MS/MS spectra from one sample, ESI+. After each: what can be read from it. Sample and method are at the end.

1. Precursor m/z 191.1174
60.0446=467 (C2H6NO+)
105.9629=3515
130.0651=9999 (C9H8N+)
131.0853=306
132.0808=741 (C9H10N+)
133.0514=384
133.1009=414 (C10H13+)
149.0122=381
149.9526=1209
162.0548=829
167.9632=579
167.9773=244
173.1328=342
174.0913=1346 (C11H12NO+)
ID: Tentative composition C11H15N2O+. This spectrum alone may not be enough to confirm it. Eluted at 2.8 min.
Structure candidates for C11H14N2O [M+H]+, most likely first: Tryptophanol, NC(CO)Cc1c[nH]c2ccccc12 (43%); none of these (57%)

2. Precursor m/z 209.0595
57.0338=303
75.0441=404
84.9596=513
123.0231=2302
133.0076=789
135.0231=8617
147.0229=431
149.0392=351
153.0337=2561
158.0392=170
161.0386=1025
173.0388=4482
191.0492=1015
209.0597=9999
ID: Tentative composition C14H9O2+. This scan alone may not settle the call. Eluted at 2.8 min.

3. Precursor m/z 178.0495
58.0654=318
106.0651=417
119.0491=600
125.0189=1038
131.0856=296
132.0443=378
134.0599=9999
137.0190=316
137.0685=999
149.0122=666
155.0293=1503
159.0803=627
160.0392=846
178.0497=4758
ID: Candidate ion formulas, none certain: C9H8NO3+ (45% of fragment height). The first would be C9H7NO3 as [M+H]+. If C9H8NO3+: fragment formulas: 160.0392 C9H6NO2+, 134.0599 C8H8NO+, 119.0491 C8H7O+, 106.0651 C7H8N+. Neutral losses: CO2 to 134.0599. Eluted at 2.8 min.

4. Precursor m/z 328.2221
70.0652=1566 (C4H8N+)
72.0808=3220 (C4H10N+)
86.0964=6967 (C5H12N+)
95.0603=372
103.0390=693 (C4H7O3+)
110.0715=619 (C5H8N3+)
116.0706=9999 (C5H10NO2+)
129.1021=340
156.0770=361
185.1647=8090 (C10H21N2O+)
213.1594=922 (C11H21N2O2+)
241.0738=619
259.0845=1080
282.1809=3537 (C14H24N3O3+)
ID: Tentatively Leu-Val-Pro, CC(C)CC(N)C(=O)NC(C(=O)N1CCCC1C(=O)O)C(C)C or a related isomer (C16H29N3O4, [M+H]+). Class: Carboxylic acids and derivatives. Eluted at 2.8 min.
Structure candidates for C16H29N3O4 [M+H]+, most likely first: Ile-Val-Pro, CCC(C)C(N)C(=O)NC(C(=O)N1CCCC1C(=O)O)C(C)C (10%); Val-Ile-Pro, CCC(C)C(NC(=O)C(N)C(C)C)C(=O)N1CCCC1C(=O)O (8%); Leu-Val-Pro, CC(C)CC(N)C(=O)NC(C(=O)N1CCCC1C(=O)O)C(C)C (6%); Val-Leu-Pro, CC(C)CC(NC(=O)C(N)C(C)C)C(=O)N1CCCC1C(=O)O (4%); none of these (72%)

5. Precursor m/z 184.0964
72.9370=1329
95.0855=1452 (C7H11+)
113.9636=5473
120.0809=1106 (C8H10N+)
123.0804=1514 (C8H11O+)
124.0756=5712 (C7H10NO+)
131.9741=1874
138.0911=6440 (C8H12NO+)
141.9585=1449
143.9190=2116
149.0121=1305
156.1013=1260 (C8H14NO2+)
166.0860=7836 (C9H12NO2+)
184.0967=9999 (C9H14NO3+ (precursor))
ID: Ion C9H14NO3+, likely [M+H]+ of C9H13NO3; structure open. Eluted at 2.8 min.

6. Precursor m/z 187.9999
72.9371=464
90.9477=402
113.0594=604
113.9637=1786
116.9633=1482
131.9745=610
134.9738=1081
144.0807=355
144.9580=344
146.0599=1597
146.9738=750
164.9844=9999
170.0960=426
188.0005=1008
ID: Likely iron adduct ion: FeC5H10NO3+. Eluted at 2.9 min.

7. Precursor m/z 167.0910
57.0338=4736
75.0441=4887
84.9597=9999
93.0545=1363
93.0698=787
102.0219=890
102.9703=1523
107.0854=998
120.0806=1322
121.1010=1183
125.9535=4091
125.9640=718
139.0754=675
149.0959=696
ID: By mass alone: 93.0545 C3H9O3+, 75.0441 C3H7O2+. Eluted at 2.9 min.

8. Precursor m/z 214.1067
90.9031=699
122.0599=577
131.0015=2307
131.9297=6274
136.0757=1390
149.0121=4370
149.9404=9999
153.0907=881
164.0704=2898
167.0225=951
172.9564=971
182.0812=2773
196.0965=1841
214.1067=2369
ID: Ion C10H16NO4+, likely [M+H]+ of C10H15NO4; structure open. Some main peaks are unassigned, so the spectrum may be mixed. Eluted at 2.9 min.

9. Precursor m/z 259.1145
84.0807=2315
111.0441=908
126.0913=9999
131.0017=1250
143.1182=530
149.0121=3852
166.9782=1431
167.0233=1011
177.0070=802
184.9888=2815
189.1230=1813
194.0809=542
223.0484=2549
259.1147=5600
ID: By mass alone: 126.0913 C7H12NO+. Eluted at 2.9 min.

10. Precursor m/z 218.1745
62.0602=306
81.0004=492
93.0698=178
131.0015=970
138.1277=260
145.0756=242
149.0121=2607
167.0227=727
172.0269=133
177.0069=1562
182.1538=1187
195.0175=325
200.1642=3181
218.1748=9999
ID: Tentatively 9-(2-hydroxyethylamino)nonanoic acid, O=C(O)CCCCCCCCNCCO (C11H23NO3, [M+H]+). Eluted at 2.9 min.

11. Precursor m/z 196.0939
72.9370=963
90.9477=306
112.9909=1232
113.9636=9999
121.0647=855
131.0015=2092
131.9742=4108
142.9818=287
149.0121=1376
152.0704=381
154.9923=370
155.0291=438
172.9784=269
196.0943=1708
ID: Reads as inorganic or metal-containing ion. This scan alone may not settle the call. Eluted at 2.9 min.

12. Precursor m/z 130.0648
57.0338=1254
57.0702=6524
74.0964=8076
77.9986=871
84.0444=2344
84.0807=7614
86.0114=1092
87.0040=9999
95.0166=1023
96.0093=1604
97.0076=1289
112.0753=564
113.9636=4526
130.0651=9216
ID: Tentative composition C9H8N+. May be an in-source fragment. Eluted at 2.9 min.

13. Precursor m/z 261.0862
113.0596=1919 (C6H9O2+)
129.0547=1157 (C6H9O3+)
129.0698=1330 (C10H9+)
143.0853=1135 (C11H11+)
145.0759=2680 (C9H9N2+)
149.0119=823
169.1008=1451
170.0600=5136 (C11H8NO+)
171.1166=1087
173.0596=1393 (C11H9O2+)
188.0704=9999 (C11H10NO2+)
197.0960=1598
215.1062=3642
243.1010=1651
ID: Composition C13H13N2O4+; not identified further. This scan alone may not settle the call. Eluted at 2.9 min.

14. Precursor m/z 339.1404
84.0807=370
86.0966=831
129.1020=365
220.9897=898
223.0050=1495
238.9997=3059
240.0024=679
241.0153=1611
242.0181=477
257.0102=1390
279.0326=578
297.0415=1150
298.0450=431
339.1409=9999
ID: By mass alone: 129.1020 C6H13N2O+, 86.0966 C5H12N+, 84.0807 C5H10N+. Often a marker: 86.0966 (leucine or isoleucine immonium); isomers are possible. Eluted at 2.9 min.

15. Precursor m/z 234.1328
86.0963=944 (C5H12N+)
88.0393=605 (C3H6NO2+)
103.0751=589 (C5H11O2+)
104.0705=9999 (C4H10NO2+)
130.0497=831 (C5H8NO3+)
146.1172=1432 (C7H16NO2+)
164.9845=1103
173.1281=486
175.0753=1565
184.0965=770 (C9H14NO3+)
192.9788=548
202.1072=841 (C9H16NO4+)
216.1230=1055 (C10H18NO4+)
234.1325=505 (C10H20NO5+ (precursor))
ID: Tentatively Methyl pantothenate, COC(=O)CCNC(=O)C(O)C(C)(C)CO (C10H19NO5, [M+H]+). Class: Carboxylic acids and derivatives. Eluted at 3.0 min.
Structure candidates for C10H19NO5 [M+H]+, most likely first: Methyl pantothenate, COC(=O)CCNC(=O)C(O)C(C)(C)CO (62%); none of these (38%)

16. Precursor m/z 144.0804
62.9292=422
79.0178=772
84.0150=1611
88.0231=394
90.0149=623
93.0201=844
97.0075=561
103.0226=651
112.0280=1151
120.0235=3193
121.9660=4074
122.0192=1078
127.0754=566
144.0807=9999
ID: Tentative composition C10H10N+. This spectrum alone may not be enough to confirm it. Some main peaks are unassigned, so the spectrum may be mixed. Eluted at 3.0 min.

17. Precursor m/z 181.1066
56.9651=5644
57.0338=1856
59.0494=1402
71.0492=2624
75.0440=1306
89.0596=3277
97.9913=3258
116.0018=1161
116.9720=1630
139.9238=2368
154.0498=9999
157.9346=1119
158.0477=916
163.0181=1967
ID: Ion C7H17O5+, likely [M+H]+ of C7H16O5; structure open. Some main peaks are unassigned, so the spectrum may be mixed. Eluted at 3.0 min.

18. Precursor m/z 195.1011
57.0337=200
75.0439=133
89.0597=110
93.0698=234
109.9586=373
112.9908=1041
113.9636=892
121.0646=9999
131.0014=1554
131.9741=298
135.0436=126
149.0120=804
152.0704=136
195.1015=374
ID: Candidate ion formulas, none certain: C11H15O3+ (46% of fragment height). By mass alone: 121.0646 C8H9O+. Eluted at 3.0 min.

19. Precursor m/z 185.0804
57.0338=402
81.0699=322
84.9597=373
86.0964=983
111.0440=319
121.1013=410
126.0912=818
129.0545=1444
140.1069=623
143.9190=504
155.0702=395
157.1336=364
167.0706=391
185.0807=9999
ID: Neutral losses: H2O to 167.0706, CH2O to 155.0702. By mass alone: 167.0706 C9H11O3+, 155.0702 C8H11O3+, 129.0545 C6H9O3+, 111.0440 C6H7O2+, 81.0699 C6H9+, 57.0338 C3H5O+. Eluted at 3.0 min.

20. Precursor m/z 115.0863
56.0498=313 (C3H6N+)
58.0654=2213 (C3H8N+)
87.0916=1471 (C4H11N2+)
115.0865=9999 (C5H11N2O+ (precursor))
ID: Tentatively 1,3-Dimethyl-2-imidazolidinone, CN1CCN(C)C1=O (C5H10N2O, [M+H]+). Eluted at 3.0 min.
Structure candidates for C5H10N2O [M+H]+, most likely first: 1,3-Dimethyl-2-imidazolidinone, CN1CCN(C)C1=O (68%); 1-methylpiperazin-2-one, CN1CCNCC1=O (7%); none of these (25%)

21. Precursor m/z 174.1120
57.0701=1075 (C4H9+)
69.0699=384
72.0444=478 (C3H6NO+)
84.0148=685
85.0647=1747 (C5H9O+)
90.0549=4172 (C3H8NO2+)
93.0201=385
95.0853=412 (C7H11+)
112.0280=6274
121.0333=650
128.0166=422
151.9375=576
156.1018=9999 (C8H14NO2+)
174.1123=767 (C8H16NO3+ (precursor))
ID: Ion C8H16NO3+, likely [M+H]+ of C8H15NO3; structure open. Eluted at 3.0 min.

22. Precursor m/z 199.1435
55.0545=332
72.0808=9999 (C4H10N+)
74.0963=677 (C4H12N+)
100.0755=1335 (C5H10NO+)
106.9918=737
125.0025=1634
126.1276=2385 (C8H16N+)
128.9508=538
149.0125=349
154.1225=2605 (C9H16NO+)
158.0027=1221
171.1490=1833 (C9H19N2O+)
176.0130=563
199.1439=7182 (C10H19N2O2+ (precursor))
ID: Ion C10H19N2O2+, likely [M+H]+ of C10H18N2O2; structure open. Class: Carboxylic acids and derivatives. Eluted at 3.0 min.
Structure candidates for C10H18N2O2 [M+H]+, most likely first: 3,6-Diisopropylpiperazine-2,5-dione, CC(C)C1NC(=O)C(C(C)C)NC1=O (51%); none of these (49%)

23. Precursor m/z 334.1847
62.0602=1993 (C2H8NO+)
91.0541=2729 (C7H7+)
116.0705=899 (C5H10NO2+)
120.0807=1105 (C8H10N+)
123.0440=4870 (C7H7O2+)
149.0593=850 (C9H9O2+)
151.0753=7343 (C9H11O2+)
155.0101=1205
161.0598=1019 (C10H9O2+)
188.0702=2593
193.0858=9999
225.1121=3200 (C12H17O4+)
270.0833=1041
297.1114=1036
ID: Tentative composition C15H28NO7+. This scan alone may not settle the call. Eluted at 3.0 min.

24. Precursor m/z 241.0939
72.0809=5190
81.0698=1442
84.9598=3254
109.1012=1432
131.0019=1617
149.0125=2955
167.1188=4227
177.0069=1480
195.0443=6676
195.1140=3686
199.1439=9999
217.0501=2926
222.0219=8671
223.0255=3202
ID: Composition C12H14N2NaO2+; not identified further. Another ion of the same compound would help confirm this. Eluted at 3.0 min.

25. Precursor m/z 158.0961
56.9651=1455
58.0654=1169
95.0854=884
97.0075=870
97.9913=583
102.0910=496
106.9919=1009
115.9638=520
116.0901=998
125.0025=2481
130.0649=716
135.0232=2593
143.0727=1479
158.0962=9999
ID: Composition C11H12N+; not identified further. May be an in-source fragment. Eluted at 3.1 min.

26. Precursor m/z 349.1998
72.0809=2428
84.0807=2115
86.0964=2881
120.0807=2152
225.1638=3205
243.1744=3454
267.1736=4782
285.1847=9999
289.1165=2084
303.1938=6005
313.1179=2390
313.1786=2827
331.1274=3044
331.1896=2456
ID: Neutral losses: H2O to 331.1896, CH2O2 + H2O to 285.1847. By mass alone: 120.0807 C8H10N+, 86.0964 C5H12N+, 84.0807 C5H10N+, 72.0809 C4H10N+. Often a marker: 120.0807 (phenylalanine immonium), 86.0964 (leucine or isoleucine immonium), 84.0807 (lysine or pipecolate immonium); isomers are possible. Eluted at 3.1 min.

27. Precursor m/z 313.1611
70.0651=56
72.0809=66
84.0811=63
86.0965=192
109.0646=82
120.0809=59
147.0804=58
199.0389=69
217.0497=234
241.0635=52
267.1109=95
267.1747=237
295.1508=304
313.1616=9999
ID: Neutral losses: H2O to 295.1508. By mass alone: 109.0646 C7H9O+, 86.0965 C5H12N+, 84.0811 C5H10N+, 72.0809 C4H10N+, 70.0651 C4H8N+. Often a marker: 86.0965 (leucine or isoleucine immonium), 84.0811 (lysine or pipecolate immonium), 70.0651 (proline immonium); isomers are possible. Eluted at 3.1 min.

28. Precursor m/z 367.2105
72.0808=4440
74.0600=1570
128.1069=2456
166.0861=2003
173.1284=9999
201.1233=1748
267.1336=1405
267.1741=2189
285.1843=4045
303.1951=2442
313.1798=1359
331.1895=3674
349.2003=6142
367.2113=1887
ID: Neutral losses: H2O to 349.2003, 3 H2O to 313.1798, CH2O2 + H2O to 303.1951. By mass alone: 173.1284 C8H17N2O2+, 128.1069 C7H14NO+, 74.0600 C3H8NO+, 72.0808 C4H10N+. Eluted at 3.1 min.

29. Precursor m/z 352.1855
60.0447=317
70.0652=165
72.0807=1199 (C4H10N+)
86.0964=478 (C5H12N+)
87.0553=589 (C3H7N2O+)
114.0911=540 (C6H12NO+)
120.0808=1388 (C8H10N+)
129.1024=265
146.0271=122
159.1128=9999 (C7H15N2O2+)
166.0863=1087 (C9H12NO2+)
187.1078=575 (C8H15N2O3+)
ID: Tentatively Val-Ser-Phe, CC(C)C(N)C(=O)NC(CO)C(=O)NC(Cc1ccccc1)C(=O)O or a related isomer (C17H25N3O5, [M+H]+). Class: Polypeptides. Eluted at 3.1 min.
Structure candidates for C17H25N3O5 [M+H]+, most likely first: Val-Ser-Phe, CC(C)C(N)C(=O)NC(CO)C(=O)NC(Cc1ccccc1)C(=O)O (66%); Ser-Val-Phe, CC(C)C(NC(=O)C(N)CO)C(=O)NC(Cc1ccccc1)C(=O)O (4%); none of these (30%)

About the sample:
Sample origin: Mandrillus sphinx
Instrument: Q Exactive
Material: feces
Extract: 50% methanol
Method: LC-MS/MS, Q Exactive, DDA
Data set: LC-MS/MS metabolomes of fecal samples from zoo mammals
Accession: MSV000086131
